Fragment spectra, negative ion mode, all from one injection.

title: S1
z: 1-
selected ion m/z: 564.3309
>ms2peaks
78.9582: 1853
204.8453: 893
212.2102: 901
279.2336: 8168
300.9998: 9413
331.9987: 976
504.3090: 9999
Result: Ion formula probably C27H51NO9P-. Eluted at 605 s. Energy setting: 40.

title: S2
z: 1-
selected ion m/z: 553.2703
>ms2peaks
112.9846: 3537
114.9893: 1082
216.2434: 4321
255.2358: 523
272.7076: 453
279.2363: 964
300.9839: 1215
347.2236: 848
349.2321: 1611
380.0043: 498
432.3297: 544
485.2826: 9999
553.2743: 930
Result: Ion formula probably C30H43NaO6P-. This ion alone may not settle the call. The spectrum may be mixed. Eluted at 603 s. Energy setting: 40.

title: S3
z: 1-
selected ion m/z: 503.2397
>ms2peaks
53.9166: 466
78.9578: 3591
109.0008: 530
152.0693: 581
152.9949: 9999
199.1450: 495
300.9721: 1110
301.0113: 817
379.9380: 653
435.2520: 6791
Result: Tentatively the lipid LPA 18:1 (C21H41O7P, [M-H+HCOONa]-). This ion alone may not settle the call. Eluted at 610 s. Energy setting: 40.
Annotated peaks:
- 78.9578: O3P-

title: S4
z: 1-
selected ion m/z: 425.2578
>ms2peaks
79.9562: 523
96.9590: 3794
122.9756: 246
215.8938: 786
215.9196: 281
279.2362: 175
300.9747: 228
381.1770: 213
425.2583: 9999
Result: Candidate ion formulas, none certain: C20H41O7S- (score 0.44, explains 50%). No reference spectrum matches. Eluted at 604 s. Energy setting: 40.

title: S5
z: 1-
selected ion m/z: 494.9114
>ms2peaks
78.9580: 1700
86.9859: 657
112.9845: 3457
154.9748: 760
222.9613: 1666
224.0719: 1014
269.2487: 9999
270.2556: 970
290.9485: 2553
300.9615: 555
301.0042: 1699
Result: Reads as inorganic or metal-containing ion. The spectrum may be mixed. Eluted at 609 s. Energy setting: 40.

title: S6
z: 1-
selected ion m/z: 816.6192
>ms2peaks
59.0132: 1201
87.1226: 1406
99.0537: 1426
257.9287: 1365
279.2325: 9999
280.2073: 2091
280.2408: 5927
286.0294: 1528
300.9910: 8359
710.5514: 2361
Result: Ion formula probably C45H86NO11-. This ion alone may not settle the call. The spectrum may be mixed. Eluted at 602 s. Energy setting: 40.

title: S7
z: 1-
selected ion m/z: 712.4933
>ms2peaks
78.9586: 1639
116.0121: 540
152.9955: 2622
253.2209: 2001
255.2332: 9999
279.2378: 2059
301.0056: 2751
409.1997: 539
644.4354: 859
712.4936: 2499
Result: Ion C39H71NO8P-, likely [M-H]- of C39H72NO8P; structure open. Eluted at 602 s. Energy setting: 40.

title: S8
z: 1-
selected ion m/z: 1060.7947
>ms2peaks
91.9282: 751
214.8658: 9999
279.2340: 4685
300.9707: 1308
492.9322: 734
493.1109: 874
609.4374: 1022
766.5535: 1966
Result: Ion formula probably C62H111NO10P-. Much of the strong signal is not assigned to this ion. Eluted at 603 s. Energy setting: 40.

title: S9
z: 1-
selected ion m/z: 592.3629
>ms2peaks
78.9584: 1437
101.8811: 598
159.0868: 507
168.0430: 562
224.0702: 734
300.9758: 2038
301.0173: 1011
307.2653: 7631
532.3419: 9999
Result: Ion formula C29H55NO9P-; adduct and structure open. This scan alone may not settle the call. Eluted at 607 s. Energy setting: 40.

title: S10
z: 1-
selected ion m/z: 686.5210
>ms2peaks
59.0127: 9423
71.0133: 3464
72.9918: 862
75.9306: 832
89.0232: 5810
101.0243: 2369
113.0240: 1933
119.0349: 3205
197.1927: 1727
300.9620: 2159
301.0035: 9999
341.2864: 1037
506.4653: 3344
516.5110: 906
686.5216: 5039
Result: No formula scored well. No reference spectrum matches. The spectrum may be mixed. Eluted at 602 s. Energy setting: 40.

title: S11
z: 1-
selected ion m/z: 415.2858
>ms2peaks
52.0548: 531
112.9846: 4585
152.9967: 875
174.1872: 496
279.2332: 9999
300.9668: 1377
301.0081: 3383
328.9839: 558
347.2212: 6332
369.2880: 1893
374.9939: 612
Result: Ion formula C26H39O4-; adduct and structure open. This ion alone may not settle the call. The spectrum may be mixed. Eluted at 610 s. Energy setting: 40.

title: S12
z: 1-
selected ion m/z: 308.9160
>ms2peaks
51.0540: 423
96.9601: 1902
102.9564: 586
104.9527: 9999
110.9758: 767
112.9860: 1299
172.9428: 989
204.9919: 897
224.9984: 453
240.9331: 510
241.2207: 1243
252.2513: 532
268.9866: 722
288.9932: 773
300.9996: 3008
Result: Reads as inorganic or metal-containing ion. Eluted at 606 s. Energy setting: 40.

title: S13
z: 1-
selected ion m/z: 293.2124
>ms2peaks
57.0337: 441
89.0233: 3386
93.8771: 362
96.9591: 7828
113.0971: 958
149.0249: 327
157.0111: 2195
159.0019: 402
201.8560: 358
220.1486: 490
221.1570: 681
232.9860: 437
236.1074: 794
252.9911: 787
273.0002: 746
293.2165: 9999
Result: No formula scored well. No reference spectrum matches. The spectrum may be mixed. Eluted at 603 s. Energy setting: 40.

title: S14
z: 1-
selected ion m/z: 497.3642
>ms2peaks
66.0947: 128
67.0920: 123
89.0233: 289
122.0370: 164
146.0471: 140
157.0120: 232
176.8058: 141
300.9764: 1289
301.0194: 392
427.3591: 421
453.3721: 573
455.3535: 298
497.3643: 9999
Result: Precursor loses CO2 to 453.3721. No formula scored well. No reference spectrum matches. Eluted at 602 s. Energy setting: 40.

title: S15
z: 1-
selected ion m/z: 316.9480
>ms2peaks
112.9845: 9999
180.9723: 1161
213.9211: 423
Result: Probably not a sample metabolite as such: salt cluster ion, C5HO6F6Na2-. Eluted at 610 s. Energy setting: 40.

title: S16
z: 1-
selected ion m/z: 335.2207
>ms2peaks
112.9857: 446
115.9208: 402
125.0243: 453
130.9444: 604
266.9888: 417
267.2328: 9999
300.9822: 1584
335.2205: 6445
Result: Ion formula probably C20H31O4-. Eluted at 610 s. Energy setting: 40.

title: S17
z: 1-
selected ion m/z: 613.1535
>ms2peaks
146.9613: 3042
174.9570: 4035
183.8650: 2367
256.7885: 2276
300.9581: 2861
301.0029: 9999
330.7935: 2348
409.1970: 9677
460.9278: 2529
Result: Candidate ion formulas, none certain: C17H35N4O16P2- (score 0.37, explains 66%). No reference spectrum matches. Eluted at 604 s. Energy setting: 40.

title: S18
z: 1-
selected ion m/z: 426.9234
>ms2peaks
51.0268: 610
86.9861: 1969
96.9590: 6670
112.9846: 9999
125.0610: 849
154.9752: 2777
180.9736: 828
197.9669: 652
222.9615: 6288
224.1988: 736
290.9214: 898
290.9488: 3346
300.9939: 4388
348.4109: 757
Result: Reads as inorganic or metal-containing ion. The spectrum may be mixed. Eluted at 607 s. Energy setting: 40.

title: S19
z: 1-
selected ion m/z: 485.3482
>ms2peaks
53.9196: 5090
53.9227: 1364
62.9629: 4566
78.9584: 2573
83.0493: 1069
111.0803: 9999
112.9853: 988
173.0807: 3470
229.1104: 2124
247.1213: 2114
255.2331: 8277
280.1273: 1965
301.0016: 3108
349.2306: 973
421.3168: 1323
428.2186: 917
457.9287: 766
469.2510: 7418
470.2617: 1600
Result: Ion formula C27H49O7-; adduct and structure open. This scan alone may not settle the call. The spectrum may be mixed. Eluted at 608 s. Energy setting: 40.

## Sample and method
Sample origin: Triticum aestivum
MS platform: Thermo Q Exactive HF-X Orbitrap
Material: grain
Method: negative polarity, C18
Strain: Zhengmai 7698
Extract: 80% methanol
This injection: chromatography: Reversed phase; Thermo Hypersil GOLD C18 (100 x 2.1mm, 1.9um); cultivar: ZM7698
Project: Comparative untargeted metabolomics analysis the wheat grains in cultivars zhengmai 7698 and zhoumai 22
